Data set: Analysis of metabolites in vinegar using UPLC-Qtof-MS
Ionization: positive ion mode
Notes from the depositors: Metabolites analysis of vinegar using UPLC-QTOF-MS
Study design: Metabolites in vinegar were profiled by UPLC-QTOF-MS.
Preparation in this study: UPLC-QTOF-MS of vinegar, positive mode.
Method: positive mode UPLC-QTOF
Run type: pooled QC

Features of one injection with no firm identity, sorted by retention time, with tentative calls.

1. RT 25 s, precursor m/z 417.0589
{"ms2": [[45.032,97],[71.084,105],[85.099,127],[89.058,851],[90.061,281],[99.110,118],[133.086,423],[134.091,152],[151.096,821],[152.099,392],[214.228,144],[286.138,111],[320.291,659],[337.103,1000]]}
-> Ion formula probably C18H18NaO8S+. Another ion of the same compound would help confirm this.

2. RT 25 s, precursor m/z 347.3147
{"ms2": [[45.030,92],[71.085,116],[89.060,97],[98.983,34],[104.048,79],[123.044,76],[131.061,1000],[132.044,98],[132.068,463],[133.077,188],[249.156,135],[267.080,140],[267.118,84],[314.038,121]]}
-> By mass alone: 89.060 C4H9O2+, 71.085 C5H11+.

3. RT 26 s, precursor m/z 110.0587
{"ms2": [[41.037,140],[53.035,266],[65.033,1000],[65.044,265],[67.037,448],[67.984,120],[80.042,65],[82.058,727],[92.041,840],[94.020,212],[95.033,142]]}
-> By mass alone: 95.033 C3H3N4+, 41.037 C3H5+.
